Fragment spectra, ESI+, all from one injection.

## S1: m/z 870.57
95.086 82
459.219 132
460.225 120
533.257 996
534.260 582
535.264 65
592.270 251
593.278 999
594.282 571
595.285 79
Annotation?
Fragments with one fitting formula: 95.086 C7H11+. No formula scored well. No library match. Eluted at 510 s.

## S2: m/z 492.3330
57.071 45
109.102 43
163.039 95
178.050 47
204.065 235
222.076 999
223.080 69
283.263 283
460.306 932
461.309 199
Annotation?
No formula scored well. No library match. Eluted at 512 s.

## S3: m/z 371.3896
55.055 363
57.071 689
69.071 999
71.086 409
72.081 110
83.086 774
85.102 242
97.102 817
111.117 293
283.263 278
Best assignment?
Fragments with one fitting formula: 111.117 C8H15+, 97.102 C7H13+, 85.102 C6H13+, 83.086 C6H11+, 72.081 C4H10N+, 71.086 C5H11+, 69.071 C5H9+, 57.071 C4H9+. No formula scored well. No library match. Eluted at 513 s.

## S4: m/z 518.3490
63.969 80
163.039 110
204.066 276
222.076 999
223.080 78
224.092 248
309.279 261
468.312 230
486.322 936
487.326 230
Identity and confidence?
No formula scored well. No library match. Eluted at 514 s.

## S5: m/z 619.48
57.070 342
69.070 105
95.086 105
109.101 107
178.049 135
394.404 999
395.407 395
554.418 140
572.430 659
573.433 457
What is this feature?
Fragments with one fitting formula: 109.101 C8H13+, 95.086 C7H11+, 69.070 C5H9+, 57.070 C4H9+. No formula scored well. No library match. Eluted at 520 s.

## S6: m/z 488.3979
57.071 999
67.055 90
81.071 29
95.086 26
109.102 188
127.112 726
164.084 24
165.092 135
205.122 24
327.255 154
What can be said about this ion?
Fragments with one fitting formula: 165.092 C10H13O2+, 127.112 C8H15O+, 109.102 C8H13+. No formula scored well. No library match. Eluted at 521 s.

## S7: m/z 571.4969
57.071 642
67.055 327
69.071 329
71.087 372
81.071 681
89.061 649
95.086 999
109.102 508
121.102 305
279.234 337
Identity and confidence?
Fragments with one fitting formula: 109.102 C8H13+, 95.086 C7H11+, 89.061 C4H9O2+, 81.071 C6H9+, 69.071 C5H9+, 67.055 C5H7+. Possible markers: 89.061 (polyethylene glycol unit). No formula scored well. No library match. Eluted at 523 s.

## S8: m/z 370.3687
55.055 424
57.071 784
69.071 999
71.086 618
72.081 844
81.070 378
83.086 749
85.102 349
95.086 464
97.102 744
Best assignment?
Fragments with one fitting formula: 97.102 C7H13+, 95.086 C7H11+, 85.102 C6H13+, 83.086 C6H11+, 81.070 C6H9+, 72.081 C4H10N+, 71.086 C5H11+, 69.071 C5H9+. No formula scored well. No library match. Eluted at 528 s.

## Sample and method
Source: Euphorbiaceae
Acquired on: Q-Exactive Plus
Study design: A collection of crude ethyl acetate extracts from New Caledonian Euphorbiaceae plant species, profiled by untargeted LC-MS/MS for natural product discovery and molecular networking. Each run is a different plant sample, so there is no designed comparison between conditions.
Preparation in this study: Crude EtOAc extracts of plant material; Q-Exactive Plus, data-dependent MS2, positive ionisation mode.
Extract: ethyl acetate
Method: Q-Exactive Plus, ddMS2, positive mode
Material: plant crude extract
Setting: New Caledonia
Data set: New Caledonian Euphorbiaceae part1
Repository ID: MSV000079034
